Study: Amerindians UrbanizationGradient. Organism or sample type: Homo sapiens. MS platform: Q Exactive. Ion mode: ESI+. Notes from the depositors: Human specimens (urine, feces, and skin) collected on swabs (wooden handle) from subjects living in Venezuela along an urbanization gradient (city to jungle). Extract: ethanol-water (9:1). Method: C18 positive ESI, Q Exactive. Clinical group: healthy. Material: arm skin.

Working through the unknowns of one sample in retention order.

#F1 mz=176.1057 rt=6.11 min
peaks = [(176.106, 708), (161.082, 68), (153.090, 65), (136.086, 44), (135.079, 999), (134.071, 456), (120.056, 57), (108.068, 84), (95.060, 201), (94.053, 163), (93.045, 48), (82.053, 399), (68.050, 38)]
Tentative composition C9H15NNaO+. This ion alone may not settle the call.

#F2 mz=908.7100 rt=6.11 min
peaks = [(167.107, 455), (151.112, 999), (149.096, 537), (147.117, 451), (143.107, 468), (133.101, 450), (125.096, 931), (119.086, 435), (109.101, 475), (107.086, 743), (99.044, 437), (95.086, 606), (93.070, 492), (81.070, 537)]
By mass alone: 151.112 C10H15O+, 107.086 C8H11+, 95.086 C7H11+.

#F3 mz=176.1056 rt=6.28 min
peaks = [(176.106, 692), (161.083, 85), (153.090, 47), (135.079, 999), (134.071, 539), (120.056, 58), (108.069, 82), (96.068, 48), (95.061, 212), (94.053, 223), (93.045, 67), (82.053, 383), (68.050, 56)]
By mass alone: 134.071 C7H8N3+, 120.056 C6H6N3+, 68.050 C4H6N+.

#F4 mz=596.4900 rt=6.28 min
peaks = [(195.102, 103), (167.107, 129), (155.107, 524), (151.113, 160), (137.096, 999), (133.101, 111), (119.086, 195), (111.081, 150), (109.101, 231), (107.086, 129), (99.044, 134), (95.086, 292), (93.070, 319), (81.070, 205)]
Ranked ion formulas (unconfirmed): C35H66NO6+, score 0.66. If right, neutral C35H62O6, [M+NH4]+. Under C35H66NO6+: main product ions: 155.107 C9H15O2+, 137.096 C9H13O+, 109.101 C8H13+, 95.086 C7H11+, 93.070 C7H9+, 81.070 C6H9+.

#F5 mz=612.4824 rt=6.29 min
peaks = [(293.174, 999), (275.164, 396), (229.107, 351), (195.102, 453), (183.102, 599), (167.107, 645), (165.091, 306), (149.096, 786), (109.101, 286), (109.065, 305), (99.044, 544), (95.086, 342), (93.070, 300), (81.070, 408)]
Tentative composition C35H66NO7+. Estimated probability 0.58.

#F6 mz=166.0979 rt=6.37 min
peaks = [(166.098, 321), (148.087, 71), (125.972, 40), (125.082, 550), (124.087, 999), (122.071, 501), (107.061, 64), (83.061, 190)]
Mass differences fit C2H2O to 124.087. Likely formula C8H11N3O ([M+H]+, ion C8H12N3O+). Estimated probability 0.89.
Ranked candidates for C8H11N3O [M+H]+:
  N-[(2-methylpyrimidin-4-yl)methyl]acetamide, CC(=O)NCc1ccnc(C)n1, p=5%
  CC(=O)Cc1cnc(C)nc1N (in silico), p=5%
  Cc1ncc(CCC=O)c(N)n1 (in silico), p=3%
  other, p=87%

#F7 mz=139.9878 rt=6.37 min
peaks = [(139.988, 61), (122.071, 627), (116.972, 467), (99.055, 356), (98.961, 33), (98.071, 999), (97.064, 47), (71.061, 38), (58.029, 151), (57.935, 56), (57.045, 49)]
Unknown.

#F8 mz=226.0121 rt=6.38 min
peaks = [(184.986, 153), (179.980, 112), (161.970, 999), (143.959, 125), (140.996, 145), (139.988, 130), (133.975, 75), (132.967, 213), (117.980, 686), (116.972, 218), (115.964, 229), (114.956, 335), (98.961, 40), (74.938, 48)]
Reads as inorganic or metal-containing ion. Estimated probability 0.80.

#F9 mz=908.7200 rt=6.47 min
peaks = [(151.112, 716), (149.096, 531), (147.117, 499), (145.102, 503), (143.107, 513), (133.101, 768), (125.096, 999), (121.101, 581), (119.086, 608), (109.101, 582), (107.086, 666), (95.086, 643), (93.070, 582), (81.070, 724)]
Tentative composition C51H99NNaO10+. This ion alone may not settle the call. Estimated probability 0.61.

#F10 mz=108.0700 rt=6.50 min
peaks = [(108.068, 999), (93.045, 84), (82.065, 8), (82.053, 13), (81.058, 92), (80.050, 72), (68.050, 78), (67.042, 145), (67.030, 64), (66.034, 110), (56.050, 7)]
By mass alone: 93.045 C5H5N2+, 68.050 C4H6N+, 66.034 C4H4N+.

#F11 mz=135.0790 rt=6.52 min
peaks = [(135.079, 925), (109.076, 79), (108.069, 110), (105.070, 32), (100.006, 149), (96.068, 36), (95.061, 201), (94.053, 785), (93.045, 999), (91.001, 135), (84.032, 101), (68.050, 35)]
Mass differences fit HCN to 108.069. By mass alone: 95.061 C5H7N2+, 93.045 C5H5N2+.

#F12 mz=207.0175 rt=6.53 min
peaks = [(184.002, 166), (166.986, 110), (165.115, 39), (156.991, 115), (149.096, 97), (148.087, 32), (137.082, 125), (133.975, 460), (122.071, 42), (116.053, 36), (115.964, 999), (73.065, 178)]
Reads as inorganic or metal-containing ion. This scan alone may not settle the call. Estimated probability 0.78.

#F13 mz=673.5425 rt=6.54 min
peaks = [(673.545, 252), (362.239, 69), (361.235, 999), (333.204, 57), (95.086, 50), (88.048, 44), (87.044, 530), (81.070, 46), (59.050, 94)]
By mass alone: 87.044 C4H7O2+, 59.050 C3H7O+.

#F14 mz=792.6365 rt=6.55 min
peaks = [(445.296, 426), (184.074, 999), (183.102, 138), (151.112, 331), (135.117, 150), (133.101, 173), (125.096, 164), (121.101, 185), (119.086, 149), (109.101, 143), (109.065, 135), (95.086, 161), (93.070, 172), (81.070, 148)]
By mass alone: 151.112 C10H15O+, 95.086 C7H11+, 93.070 C7H9+.

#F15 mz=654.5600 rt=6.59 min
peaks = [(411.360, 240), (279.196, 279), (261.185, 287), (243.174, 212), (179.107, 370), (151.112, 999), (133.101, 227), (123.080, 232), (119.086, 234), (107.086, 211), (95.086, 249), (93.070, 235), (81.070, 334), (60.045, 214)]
By mass alone: 151.112 C10H15O+, 95.086 C7H11+, 81.070 C6H9+.

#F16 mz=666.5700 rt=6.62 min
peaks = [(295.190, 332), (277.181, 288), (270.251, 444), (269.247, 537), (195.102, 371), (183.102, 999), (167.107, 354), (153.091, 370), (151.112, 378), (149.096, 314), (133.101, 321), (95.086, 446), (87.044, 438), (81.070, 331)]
By mass alone: 151.112 C10H15O+, 95.086 C7H11+, 87.044 C4H7O2+. Ranked ion formulas (unconfirmed): C40H76NO6+, score 0.28.

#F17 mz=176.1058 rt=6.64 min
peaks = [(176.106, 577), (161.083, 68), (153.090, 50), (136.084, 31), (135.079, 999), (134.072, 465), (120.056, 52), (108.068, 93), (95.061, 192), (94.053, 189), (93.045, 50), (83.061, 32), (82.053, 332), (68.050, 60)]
By mass alone: 68.050 C4H6N+.

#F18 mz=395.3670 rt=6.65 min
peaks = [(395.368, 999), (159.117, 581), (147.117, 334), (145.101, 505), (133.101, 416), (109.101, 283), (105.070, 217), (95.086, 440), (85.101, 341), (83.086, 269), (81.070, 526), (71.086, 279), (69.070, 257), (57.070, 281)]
Likely formula C29H50O2 ([M+H-2H2O]+, ion C29H47+). Likely class: Steroids and steroid derivatives. Estimated probability 0.85.

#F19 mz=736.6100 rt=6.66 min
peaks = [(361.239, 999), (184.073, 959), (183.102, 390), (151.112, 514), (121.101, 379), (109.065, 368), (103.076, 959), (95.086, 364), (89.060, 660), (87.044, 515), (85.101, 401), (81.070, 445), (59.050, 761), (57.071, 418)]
By mass alone: 103.076 C5H11O2+, 89.060 C4H9O2+, 59.050 C3H7O+. Often a marker: 89.060 (polyethylene glycol unit); isomers are possible.

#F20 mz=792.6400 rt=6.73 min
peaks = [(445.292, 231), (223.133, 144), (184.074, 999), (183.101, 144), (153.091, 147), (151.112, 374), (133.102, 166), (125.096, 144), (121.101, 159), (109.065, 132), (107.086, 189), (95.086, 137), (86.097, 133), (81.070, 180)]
By mass alone: 151.112 C10H15O+, 107.086 C8H11+, 81.070 C6H9+.

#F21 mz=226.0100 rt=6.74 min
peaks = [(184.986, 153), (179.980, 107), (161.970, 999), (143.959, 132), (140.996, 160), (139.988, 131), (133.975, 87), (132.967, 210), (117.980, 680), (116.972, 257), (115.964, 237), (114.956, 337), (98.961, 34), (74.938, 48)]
Reads as inorganic or metal-containing ion. Estimated probability 0.80.

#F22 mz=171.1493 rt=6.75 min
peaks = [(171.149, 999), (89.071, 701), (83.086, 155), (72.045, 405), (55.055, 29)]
Likely formula C9H18N2O ([M+H]+, ion C9H19N2O+). Estimated probability 0.90.
Ranked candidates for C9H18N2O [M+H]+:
  3-Cyclohexyl-1,1-dimethylurea, CN(C)C(=O)NC1CCCCC1, p=28%
  other, p=72%

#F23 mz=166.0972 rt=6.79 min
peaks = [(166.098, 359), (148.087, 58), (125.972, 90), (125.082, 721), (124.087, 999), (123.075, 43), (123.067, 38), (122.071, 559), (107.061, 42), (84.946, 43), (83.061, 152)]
Mass differences fit C2H2O to 124.087. Fragment formulas: 124.087 C6H10N3+, 122.071 C6H8N3+, 83.061 C4H7N2+. Likely formula C8H11N3O ([M+H]+, ion C8H12N3O+). Estimated probability 0.88.
Ranked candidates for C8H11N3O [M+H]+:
  N-[(2-methylpyrimidin-4-yl)methyl]acetamide, CC(=O)NCc1ccnc(C)n1, p=5%
  CC(=O)Cc1cnc(C)nc1N (in silico), p=5%
  Cc1ncc(CCC=O)c(N)n1 (in silico), p=3%
  other, p=87%

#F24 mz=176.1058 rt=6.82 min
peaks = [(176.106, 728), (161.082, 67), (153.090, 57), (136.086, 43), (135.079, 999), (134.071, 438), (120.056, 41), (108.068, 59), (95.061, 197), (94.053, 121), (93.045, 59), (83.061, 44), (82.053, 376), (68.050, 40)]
By mass alone: 161.082 C8H9N4+, 134.071 C7H8N3+.

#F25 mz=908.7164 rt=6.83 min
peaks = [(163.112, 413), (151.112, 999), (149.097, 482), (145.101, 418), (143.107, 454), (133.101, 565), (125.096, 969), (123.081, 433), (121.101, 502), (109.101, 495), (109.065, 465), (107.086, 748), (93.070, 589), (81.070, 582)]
By mass alone: 151.112 C10H15O+, 107.086 C8H11+, 93.070 C7H9+.

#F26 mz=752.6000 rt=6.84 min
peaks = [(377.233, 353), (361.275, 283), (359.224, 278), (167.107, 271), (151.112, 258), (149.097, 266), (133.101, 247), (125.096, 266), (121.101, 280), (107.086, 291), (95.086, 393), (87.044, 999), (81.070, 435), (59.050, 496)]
By mass alone: 87.044 C4H7O2+, 81.070 C6H9+, 59.050 C3H7O+. Ranked ion formulas (unconfirmed): C44H82NO8+, score 0.32; C51H78NO3+, score 0.09.

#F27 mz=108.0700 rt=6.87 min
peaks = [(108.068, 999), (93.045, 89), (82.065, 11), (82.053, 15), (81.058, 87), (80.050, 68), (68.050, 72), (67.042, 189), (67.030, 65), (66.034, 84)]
By mass alone: 93.045 C5H5N2+, 68.050 C4H6N+, 66.034 C4H4N+.

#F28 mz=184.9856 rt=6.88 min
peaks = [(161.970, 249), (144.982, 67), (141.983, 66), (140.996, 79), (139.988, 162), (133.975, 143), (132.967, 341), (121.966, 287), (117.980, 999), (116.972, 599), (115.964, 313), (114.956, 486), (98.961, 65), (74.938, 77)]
Reads as inorganic or metal-containing ion. Estimated probability 0.80.

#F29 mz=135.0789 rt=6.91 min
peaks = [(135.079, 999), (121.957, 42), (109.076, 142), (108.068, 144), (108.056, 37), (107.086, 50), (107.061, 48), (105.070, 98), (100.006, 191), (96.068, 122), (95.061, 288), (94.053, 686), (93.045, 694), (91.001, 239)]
Mass differences fit HCN to 108.068. By mass alone: 105.070 C8H9+, 95.061 C5H7N2+, 93.045 C5H5N2+.
